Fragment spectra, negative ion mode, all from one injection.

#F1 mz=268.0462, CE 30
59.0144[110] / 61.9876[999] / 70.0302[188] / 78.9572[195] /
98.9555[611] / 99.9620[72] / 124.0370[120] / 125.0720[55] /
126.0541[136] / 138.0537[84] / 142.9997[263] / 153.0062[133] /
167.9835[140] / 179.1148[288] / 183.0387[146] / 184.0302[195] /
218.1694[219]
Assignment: Small ions: 70.0302 C3H4NO-, 59.0144 C2H3O2-. The spectrum may be mixed. tR 701 s.

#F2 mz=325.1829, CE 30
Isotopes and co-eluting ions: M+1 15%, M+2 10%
59.0145[40] = C2H3O2- / 61.9887[27] / 183.0134[79] = C8H7O3S- / 239.8312[34] /
248.9736[27] / 325.1802[999] = C18H29O3S- precursor
Assignment: Ion formula probably C18H29O3S-. A better scan would help confirm this. tR 693 s.

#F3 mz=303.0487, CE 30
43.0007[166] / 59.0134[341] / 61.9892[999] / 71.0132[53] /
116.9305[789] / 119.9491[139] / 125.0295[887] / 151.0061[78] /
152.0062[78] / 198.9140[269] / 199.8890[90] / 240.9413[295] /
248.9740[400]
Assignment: Small ions: 71.0132 C3H3O2-, 59.0134 C2H3O2-. The spectrum may be mixed. tR 713 s.

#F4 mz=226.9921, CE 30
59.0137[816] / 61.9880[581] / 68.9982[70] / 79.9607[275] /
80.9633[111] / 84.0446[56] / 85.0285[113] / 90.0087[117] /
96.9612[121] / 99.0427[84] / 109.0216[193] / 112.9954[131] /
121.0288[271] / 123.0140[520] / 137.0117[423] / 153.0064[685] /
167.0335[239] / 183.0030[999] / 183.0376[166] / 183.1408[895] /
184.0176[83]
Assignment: Losses from the precursor: CO2 to 183.0030. The spectrum may be mixed. tR 679 s.

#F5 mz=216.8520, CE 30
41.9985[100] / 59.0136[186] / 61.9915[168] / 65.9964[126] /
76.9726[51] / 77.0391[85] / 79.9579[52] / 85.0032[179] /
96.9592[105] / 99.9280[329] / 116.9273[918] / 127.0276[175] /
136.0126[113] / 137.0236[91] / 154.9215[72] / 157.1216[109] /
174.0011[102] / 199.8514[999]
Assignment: Likely inorganic or metal-containing ion. tR 712 s.

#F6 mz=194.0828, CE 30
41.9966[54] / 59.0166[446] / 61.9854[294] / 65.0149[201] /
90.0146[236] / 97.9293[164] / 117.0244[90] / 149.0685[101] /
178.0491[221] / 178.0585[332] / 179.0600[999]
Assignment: Ion formula probably C10H12NO3-. Much of the strong signal is not assigned to this ion. tR 676 s.

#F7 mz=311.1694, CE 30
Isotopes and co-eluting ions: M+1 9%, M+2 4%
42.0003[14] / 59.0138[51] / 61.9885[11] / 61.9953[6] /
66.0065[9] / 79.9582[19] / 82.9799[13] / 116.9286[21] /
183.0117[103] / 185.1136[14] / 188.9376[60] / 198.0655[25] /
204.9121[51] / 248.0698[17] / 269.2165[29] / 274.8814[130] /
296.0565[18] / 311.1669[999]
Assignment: C17H27O3S-; most likely C17H28O3S as [M-H]-. No structure assigned. tR 705 s.

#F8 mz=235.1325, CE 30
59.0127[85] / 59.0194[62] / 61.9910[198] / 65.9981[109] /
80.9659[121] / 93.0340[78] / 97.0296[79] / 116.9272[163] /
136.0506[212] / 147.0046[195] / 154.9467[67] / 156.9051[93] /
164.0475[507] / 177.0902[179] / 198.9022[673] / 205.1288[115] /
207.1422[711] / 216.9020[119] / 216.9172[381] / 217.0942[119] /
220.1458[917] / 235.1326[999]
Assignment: Small ions: 59.0127 C2H3O2-. tR 687 s.

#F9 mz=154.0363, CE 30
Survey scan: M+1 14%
40.0181[79] = C2H2N- / 41.0154[347] / 42.0012[270] / 45.9948[57] /
57.9703[63] / 66.0106[203] / 85.0044[999] = C2HN2O2- (loss of C2H3N3) / 95.0500[81] /
116.9309[203]
Assignment: C4H4N5O2-; most likely C4H5N5O2 as [M-H]-. No structure assigned. tR 686 s.
Chance of each structure for C4H5N5O2 [M-H]-: 2,4-diamino-5-nitroso-1H-pyrimidin-6-one, Nc1nc(N)c(N=O)c(=O)[nH]1, p=0.15; none of these, p=0.85

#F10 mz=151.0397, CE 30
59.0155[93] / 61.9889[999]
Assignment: Ion formula probably C8H7O3-. Much of the strong signal is not assigned to this ion. tR 698 s.

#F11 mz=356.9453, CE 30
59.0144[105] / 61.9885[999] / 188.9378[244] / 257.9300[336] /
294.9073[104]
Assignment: Small ions: 59.0144 C2H3O2-. Candidate ion formulas, none certain: C6H7N4O8P2S- 0.10. tR 692 s.

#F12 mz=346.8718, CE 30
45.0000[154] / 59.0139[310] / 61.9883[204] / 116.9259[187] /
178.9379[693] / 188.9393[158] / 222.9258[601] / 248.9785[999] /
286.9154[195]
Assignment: Likely inorganic or metal-containing ion. tR 690 s.

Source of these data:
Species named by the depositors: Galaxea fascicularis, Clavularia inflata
MS platform: ABI Sciex 6600 TripleTOF
Time: 72 h
Method: HILIC, negative mode
Treatment: control (27 °C)
Material: whole coral holobiont
Dataset: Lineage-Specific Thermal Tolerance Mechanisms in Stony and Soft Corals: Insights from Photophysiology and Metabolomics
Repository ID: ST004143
